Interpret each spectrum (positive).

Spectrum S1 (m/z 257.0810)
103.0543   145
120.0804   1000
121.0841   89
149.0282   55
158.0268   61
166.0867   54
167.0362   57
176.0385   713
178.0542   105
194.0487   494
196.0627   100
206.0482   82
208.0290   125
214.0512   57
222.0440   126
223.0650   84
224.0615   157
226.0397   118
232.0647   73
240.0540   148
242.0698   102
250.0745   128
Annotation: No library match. Formula: undetermined. Losses from the precursor: NH3 to 240.0540, CH5N to 226.0397, H2O + NH3 to 222.0440. By mass alone: 166.0867 C9H12NO2+, 120.0804 C8H10N+, 103.0543 C8H7+. Observed at 218 s.

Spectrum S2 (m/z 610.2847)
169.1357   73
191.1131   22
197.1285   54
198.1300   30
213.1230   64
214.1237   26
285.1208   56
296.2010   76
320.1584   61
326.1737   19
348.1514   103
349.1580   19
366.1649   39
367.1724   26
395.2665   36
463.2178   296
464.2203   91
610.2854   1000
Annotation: Likely CC(C)C(NC(=O)C1CCCN1)C(=O)NC(CCC(=O)O)C(=O)N1CCCC1C(=O)NC(Cc1ccccc1)C(=O)O or a close isomer (C29H41N5O8, [M+Na]+). Another ion of the same compound would help confirm this. Confidence 0.75. Observed at 226 s.
Assigned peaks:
- 191.1131 C6H15N4O3+
- 197.1285 C10H17N2O2+
- 213.1230 C10H17N2O3+
- 285.1208 C14H18N2NaO3+
- 296.2010 C20H26NO+
- 320.1584 C14H23N3NaO4+
- 366.1649 C17H24N3O6+
- 610.2854 C29H41N5NaO8+ (precursor)

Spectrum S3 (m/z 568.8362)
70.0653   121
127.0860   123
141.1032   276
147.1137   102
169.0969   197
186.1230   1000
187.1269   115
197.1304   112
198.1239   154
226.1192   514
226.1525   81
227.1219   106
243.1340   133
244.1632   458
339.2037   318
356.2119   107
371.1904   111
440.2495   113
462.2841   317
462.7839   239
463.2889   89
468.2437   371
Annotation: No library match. Formula: undetermined. By mass alone: 169.0969 C8H13N2O2+, 70.0653 C4H8N+. Observed at 236 s.

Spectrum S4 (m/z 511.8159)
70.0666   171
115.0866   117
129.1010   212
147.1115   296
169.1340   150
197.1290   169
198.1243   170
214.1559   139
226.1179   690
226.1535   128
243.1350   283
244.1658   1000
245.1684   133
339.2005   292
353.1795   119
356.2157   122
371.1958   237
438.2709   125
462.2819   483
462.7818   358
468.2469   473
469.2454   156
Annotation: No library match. Formula: undetermined. By mass alone: 169.1340 C9H17N2O+, 115.0866 C5H11N2O+. Observed at 232 s.

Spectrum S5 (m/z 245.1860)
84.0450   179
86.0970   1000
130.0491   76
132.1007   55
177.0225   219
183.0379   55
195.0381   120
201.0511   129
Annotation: Likely H-Ile-Leu-OH, CCC(C)C(N)C(=O)NC(CC(C)C)C(=O)O or a close isomer (C12H24N2O3, [M+H]+). Confidence 0.73. Observed at 181 s.
Assigned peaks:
- 84.0450 C4H6NO+
- 86.0970 C5H12N+
- 130.0491 C5H8NO3+
Ranked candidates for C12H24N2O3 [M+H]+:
- Leucylleucine, CC(C)CC(N)C(=O)NC(CC(C)C)C(=O)O (0.30)
- H-Leu-Ile-OH, CCC(C)C(NC(=O)C(N)CC(C)C)C(=O)O (0.08)
- H-Ile-Leu-OH, CCC(C)C(N)C(=O)NC(CC(C)C)C(=O)O (0.06)
- Isoleucylisoleucine, CCC(C)C(N)C(=O)NC(C(=O)O)C(C)CC (0.04)
- not listed (0.52)

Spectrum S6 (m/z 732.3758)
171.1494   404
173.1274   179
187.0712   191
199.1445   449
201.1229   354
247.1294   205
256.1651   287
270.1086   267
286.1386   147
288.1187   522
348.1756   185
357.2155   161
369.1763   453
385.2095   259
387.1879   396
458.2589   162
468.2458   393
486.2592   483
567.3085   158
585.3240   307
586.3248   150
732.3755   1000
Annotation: Likely formula C31H53N7O13 ([M+H]+, ion C31H54N7O13+). Confidence 0.79. Observed at 169 s.
Assigned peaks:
- 171.1494 C9H19N2O+
- 173.1274 C8H17N2O2+
- 187.0712 C7H11N2O4+
- 199.1445 C10H19N2O2+
- 201.1229 C9H17N2O3+
- 256.1651 C12H22N3O3+
- 286.1386 C12H20N3O5+
- 288.1187 C11H18N3O6+
- 387.1879 C16H27N4O7+
- 468.2458 C21H34N5O7+
- 732.3755 C31H54N7O13+ (precursor)
Ranked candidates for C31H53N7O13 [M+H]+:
- CC(C)C(N)C(=O)NC(C(=O)NCC(=O)NC(CCC(=O)O)C(=O)NC(C(=O)NC(C(=O)NC(CCC(=O)O)C(=O)O)C(C)C)C(C)O)C(C)C (in silico) (0.17)
- not listed (0.83)

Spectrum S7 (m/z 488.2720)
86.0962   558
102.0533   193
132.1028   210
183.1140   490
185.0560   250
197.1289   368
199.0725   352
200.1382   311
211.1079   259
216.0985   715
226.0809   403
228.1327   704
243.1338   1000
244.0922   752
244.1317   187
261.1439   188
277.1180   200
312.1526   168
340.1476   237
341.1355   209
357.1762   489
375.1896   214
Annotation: Likely formula C21H37N5O8 ([M+H]+, ion C21H38N5O8+). Confidence 0.74. Observed at 190 s.
Assigned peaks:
- 86.0962 C5H12N+
- 185.0560 C7H9N2O4+
- 197.1289 C10H17N2O2+
- 200.1382 C9H18N3O2+
- 211.1079 C10H15N2O3+
- 216.0985 C8H14N3O4+
- 243.1338 C11H19N2O4+
- 244.0922 C9H14N3O5+
- 244.1317 C13H16N4O+•
- 261.1439 C11H21N2O5+
- 341.1355 C18H19N3O4+•
- 357.1762 C15H25N4O6+

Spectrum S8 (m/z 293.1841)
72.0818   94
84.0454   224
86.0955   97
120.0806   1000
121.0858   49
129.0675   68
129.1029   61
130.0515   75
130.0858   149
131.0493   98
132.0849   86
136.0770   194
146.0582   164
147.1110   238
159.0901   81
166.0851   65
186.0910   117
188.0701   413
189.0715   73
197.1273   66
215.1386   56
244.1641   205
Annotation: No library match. Formula: undetermined. By mass alone: 130.0858 C6H12NO2+, 120.0806 C8H10N+. Observed at 88 s.

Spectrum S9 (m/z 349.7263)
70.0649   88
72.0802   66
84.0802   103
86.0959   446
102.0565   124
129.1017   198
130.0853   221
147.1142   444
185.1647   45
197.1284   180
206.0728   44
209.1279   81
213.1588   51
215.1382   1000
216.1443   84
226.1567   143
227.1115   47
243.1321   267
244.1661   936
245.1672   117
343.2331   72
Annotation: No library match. Formula: undetermined. By mass alone: 86.0959 C5H12N+, 84.0802 C5H10N+, 72.0802 C4H10N+, 70.0649 C4H8N+. Observed at 208 s.

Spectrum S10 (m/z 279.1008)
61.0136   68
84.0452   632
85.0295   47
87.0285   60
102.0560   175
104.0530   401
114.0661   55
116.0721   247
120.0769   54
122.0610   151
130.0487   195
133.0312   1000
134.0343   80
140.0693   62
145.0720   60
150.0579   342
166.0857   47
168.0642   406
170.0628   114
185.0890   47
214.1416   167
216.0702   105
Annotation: [M+H]+ of C10H18N2O5S; a weak lead is gamma-Glutamylmethionine, CSCCC(NC(=O)CCC(N)C(=O)O)C(=O)O or something close to it. The call may need more than this one scan. Confidence 0.57. Observed at 28 s.
Assigned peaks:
- 84.0452 C4H6NO+
- 104.0530 C4H10NS+
- 133.0312 C5H9O2S+
- 150.0579 C5H12NO2S+
- 166.0857 C9H12NO2+
- 170.0628 C8H12NOS+
Ranked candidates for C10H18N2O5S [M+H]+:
- gamma-Glutamylmethionine, CSCCC(NC(=O)CCC(N)C(=O)O)C(=O)O (0.28)
- not listed (0.72)

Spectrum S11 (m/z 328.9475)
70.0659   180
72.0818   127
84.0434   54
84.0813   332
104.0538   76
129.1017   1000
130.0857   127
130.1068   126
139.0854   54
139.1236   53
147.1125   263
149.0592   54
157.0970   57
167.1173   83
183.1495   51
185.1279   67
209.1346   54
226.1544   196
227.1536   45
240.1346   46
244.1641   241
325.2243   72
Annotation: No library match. Formula: undetermined. By mass alone: 84.0813 C5H10N+. Observed at 191 s.

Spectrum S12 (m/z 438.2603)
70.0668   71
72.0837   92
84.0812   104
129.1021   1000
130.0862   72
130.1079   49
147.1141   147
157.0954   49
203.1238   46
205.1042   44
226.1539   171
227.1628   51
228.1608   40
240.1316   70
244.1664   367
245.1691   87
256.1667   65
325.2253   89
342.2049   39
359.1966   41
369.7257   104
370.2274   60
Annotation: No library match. Formula: undetermined. By mass alone: 130.0862 C6H12NO2+, 129.1021 C6H13N2O+, 84.0812 C5H10N+. Observed at 192 s.

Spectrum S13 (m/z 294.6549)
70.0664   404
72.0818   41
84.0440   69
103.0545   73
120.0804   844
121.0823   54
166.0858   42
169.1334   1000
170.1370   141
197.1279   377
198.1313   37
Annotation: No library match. Formula: undetermined. By mass alone: 84.0440 C4H6NO+. Observed at 226 s.

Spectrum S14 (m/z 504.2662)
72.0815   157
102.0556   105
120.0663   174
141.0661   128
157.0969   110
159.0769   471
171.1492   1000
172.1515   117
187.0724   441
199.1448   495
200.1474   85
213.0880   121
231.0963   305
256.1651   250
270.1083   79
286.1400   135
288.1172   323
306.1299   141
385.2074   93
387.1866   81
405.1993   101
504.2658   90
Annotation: Likely formula C21H37N5O9 ([M+H]+, ion C21H38N5O9+). Confidence 0.86. Observed at 35 s.
Assigned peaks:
- 72.0815 C4H10N+
- 102.0556 C4H8NO2+
- 120.0663 C4H10NO3+
- 141.0661 C6H9N2O2+
- 157.0969 C7H13N2O2+
- 159.0769 C6H11N2O3+
- 171.1492 C9H19N2O+
- 199.1448 C10H19N2O2+
- 231.0963 C7H13N5O4+•
- 256.1651 C12H22N3O3+
- 270.1083 C11H16N3O5+
- 286.1400 C12H20N3O5+
- 306.1299 C11H20N3O7+
- 385.2074 C17H29N4O6+
- 387.1866 C16H27N4O7+
- 504.2658 C21H38N5O9+ (precursor)
Ranked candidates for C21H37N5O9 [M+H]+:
- CC(C)C(N)C(=O)NC(C(=O)NCC(=O)NC(CCC(=O)O)C(=O)NC(C(=O)O)C(C)O)C(C)C (in silico) (0.12)
- not listed (0.88)

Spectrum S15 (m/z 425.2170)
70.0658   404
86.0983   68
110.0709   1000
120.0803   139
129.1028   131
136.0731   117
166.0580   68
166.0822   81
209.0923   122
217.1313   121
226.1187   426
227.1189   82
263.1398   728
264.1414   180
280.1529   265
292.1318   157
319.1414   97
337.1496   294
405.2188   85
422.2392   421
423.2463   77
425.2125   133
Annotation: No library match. Formula: undetermined. By mass alone: 120.0803 C8H10N+, 110.0709 C5H8N3+. Observed at 223 s.

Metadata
Source given for the study: food fermentation metagenome
MS platform: maXis
Preparation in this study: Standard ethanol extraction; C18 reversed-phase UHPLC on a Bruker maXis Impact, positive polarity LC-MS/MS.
Method: C18 RP-UHPLC, positive, maXis Impact
Material: midnight moon cheese
Extract: ethanol
Food category: Cheese_goat_semi_hard_or_soft
Project: GFOP - Food - Plate7 cheese
Accession: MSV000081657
